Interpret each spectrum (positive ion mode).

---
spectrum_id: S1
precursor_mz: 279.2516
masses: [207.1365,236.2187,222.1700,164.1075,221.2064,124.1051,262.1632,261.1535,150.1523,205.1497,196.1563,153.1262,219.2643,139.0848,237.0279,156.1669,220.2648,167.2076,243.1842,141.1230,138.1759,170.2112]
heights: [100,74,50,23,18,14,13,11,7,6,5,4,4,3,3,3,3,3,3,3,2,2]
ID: Ion formula probably C16H31N4+. This scan alone may not settle the call. Some main peaks are unassigned, so the spectrum may be mixed. Elutes at 4768 s.

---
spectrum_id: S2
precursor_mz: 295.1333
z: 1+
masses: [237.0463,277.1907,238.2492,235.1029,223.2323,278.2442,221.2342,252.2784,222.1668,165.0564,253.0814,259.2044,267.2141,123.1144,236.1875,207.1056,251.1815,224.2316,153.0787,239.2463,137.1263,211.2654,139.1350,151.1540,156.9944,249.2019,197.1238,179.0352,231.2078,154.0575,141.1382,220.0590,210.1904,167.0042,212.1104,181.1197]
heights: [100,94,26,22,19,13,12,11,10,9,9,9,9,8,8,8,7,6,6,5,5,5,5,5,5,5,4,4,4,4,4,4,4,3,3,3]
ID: Likely siloxane background ion. This scan alone may not settle the call. Confidence 0.93. Elutes at 4775 s.

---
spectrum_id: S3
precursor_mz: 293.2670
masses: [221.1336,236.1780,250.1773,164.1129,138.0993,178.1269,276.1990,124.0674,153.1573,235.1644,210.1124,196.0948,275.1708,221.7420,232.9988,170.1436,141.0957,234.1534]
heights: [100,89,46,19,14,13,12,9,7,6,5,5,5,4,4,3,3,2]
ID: Composition C17H33N4+; not identified further. This scan alone may not settle the call. Some main peaks are unassigned, so the spectrum may be mixed. Elutes at 4786 s.

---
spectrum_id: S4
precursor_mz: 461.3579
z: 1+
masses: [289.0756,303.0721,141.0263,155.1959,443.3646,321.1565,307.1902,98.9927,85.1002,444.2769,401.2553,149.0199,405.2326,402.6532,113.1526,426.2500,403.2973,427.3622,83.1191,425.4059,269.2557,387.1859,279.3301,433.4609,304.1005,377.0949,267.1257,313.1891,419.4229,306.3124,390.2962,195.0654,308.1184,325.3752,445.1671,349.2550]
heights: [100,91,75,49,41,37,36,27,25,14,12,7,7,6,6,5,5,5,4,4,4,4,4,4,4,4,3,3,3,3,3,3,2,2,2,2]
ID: Composition C29H49O4+; not identified further. This scan alone may not settle the call. Some main peaks are unassigned, so the spectrum may be mixed. Elutes at 4787 s.

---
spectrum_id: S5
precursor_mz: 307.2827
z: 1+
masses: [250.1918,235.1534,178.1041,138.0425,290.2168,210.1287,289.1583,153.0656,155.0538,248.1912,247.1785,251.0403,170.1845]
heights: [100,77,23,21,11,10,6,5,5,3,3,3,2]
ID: Composition C18H35N4+; not identified further. This scan alone may not settle the call. Some main peaks are unassigned, so the spectrum may be mixed. Elutes at 4800 s.

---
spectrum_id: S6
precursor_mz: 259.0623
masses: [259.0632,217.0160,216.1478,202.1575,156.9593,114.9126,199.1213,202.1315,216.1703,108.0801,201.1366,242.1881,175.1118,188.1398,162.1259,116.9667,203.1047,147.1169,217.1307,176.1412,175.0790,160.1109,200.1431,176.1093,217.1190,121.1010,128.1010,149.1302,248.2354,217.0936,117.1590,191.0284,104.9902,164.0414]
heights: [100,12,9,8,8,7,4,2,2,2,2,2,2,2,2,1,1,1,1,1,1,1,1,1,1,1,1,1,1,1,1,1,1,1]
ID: Precursor loses C3H6 to 217.0160. No confident formula. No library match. Elutes at 4803 s.

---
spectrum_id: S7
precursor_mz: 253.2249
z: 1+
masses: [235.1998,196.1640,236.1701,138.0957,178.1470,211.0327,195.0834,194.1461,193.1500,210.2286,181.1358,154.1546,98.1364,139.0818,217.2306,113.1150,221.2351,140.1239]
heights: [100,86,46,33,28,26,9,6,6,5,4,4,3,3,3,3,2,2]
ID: Composition C15H29N2O+; not identified further. This scan alone may not settle the call. Some main peaks are unassigned, so the spectrum may be mixed. Elutes at 4814 s.

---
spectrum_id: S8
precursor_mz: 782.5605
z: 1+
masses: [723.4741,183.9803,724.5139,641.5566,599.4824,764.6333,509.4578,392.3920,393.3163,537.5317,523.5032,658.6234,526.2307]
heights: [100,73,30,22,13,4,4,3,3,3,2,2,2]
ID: Ion formula probably C44H81NO8P+. This scan alone may not settle the call. Some main peaks are unassigned, so the spectrum may be mixed. Elutes at 4816 s.

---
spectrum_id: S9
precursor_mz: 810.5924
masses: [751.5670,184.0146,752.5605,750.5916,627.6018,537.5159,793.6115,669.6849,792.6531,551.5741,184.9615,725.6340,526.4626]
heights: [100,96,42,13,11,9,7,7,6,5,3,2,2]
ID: Ion formula probably C46H85NO8P+. Elutes at 4817 s.

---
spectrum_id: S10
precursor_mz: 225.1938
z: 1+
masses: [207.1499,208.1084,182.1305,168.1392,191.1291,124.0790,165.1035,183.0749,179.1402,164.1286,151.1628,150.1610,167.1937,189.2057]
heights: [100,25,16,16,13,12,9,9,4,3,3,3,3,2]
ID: Composition C13H25N2O+; not identified further. This scan alone may not settle the call. Some main peaks are unassigned, so the spectrum may be mixed. Elutes at 4821 s.

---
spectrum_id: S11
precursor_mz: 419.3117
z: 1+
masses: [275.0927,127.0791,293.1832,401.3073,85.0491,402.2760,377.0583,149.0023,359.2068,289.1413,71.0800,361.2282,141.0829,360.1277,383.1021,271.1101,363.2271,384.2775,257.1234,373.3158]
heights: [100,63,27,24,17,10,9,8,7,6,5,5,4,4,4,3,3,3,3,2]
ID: Ion formula probably C26H43O4+. Some main peaks are unassigned, so the spectrum may be mixed. Elutes at 4829 s.

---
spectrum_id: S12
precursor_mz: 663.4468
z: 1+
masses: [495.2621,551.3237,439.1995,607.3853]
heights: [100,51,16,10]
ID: [M+H]+ of C42H63O4P; probably Tris(2,4-di-tert-butylphenyl)phosphate, CC(C)(C)c1ccc(OP(=O)(Oc2ccc(C(C)(C)C)cc2C(C)(C)C)Oc2ccc(C(C)(C)C)cc2C(C)(C)C)c(C(C)(C)C)c1 or a near isomer. Class: Organic phosphoric acids and derivatives. Confidence 0.75. Elutes at 4830 s.
Peak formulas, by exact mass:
- 607.3853: C38H56O4P+ (C4H8 lost)
- 551.3237: C34H48O4P+
- 495.2621: C30H40O4P+
- 439.1995: C26H32O4P+
Candidates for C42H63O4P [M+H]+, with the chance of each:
- Tris(2,4-di-tert-butylphenyl)phosphate, CC(C)(C)c1ccc(OP(=O)(Oc2ccc(C(C)(C)C)cc2C(C)(C)C)Oc2ccc(C(C)(C)C)cc2C(C)(C)C)c(C(C)(C)C)c1 40%
- tris(3,5-ditert-butylphenyl) phosphate, CC(C)(C)c1cc(OP(=O)(Oc2cc(C(C)(C)C)cc(C(C)(C)C)c2)Oc2cc(C(C)(C)C)cc(C(C)(C)C)c2)cc(C(C)(C)C)c1 4%
- something else 56%

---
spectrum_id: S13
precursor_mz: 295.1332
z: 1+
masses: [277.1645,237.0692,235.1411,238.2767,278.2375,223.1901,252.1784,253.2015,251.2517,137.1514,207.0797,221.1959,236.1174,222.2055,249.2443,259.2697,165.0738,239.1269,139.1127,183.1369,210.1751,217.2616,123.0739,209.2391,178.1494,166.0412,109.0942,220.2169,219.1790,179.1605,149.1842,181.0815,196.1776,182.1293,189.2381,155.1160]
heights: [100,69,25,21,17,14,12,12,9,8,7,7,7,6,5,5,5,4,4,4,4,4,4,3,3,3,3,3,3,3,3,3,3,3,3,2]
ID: Likely siloxane background ion. This scan alone may not settle the call. Confidence 0.93. Elutes at 4837 s.

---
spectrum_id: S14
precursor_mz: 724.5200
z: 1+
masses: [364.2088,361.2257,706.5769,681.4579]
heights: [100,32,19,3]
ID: Composition C41H75NO7P+; not identified further. This scan alone may not settle the call. Elutes at 4838 s.

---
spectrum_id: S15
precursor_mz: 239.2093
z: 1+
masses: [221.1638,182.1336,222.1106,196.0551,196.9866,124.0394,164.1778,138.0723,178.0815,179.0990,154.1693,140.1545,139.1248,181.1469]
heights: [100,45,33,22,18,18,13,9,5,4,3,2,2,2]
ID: Composition C14H27N2O+; not identified further. This scan alone may not settle the call. Some main peaks are unassigned, so the spectrum may be mixed. Elutes at 4849 s.

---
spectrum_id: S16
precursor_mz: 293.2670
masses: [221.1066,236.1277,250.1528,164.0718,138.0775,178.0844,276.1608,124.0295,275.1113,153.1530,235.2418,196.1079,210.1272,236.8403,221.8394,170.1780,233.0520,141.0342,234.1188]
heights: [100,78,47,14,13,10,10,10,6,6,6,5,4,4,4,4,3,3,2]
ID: Composition C17H33N4+; not identified further. This scan alone may not settle the call. Some main peaks are unassigned, so the spectrum may be mixed. Elutes at 4849 s.

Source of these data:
Source: Mus musculus
Study design: Lipidomics of mouse lungs during normal postnatal development, comparing post-natal day 7, day 14 and adult animals. Lipid fractions from a modified Folch extraction were analysed by LC-MS/MS.
Strain: C57BL/6J
Method: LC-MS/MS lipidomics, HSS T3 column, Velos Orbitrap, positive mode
Material: lung
Dataset: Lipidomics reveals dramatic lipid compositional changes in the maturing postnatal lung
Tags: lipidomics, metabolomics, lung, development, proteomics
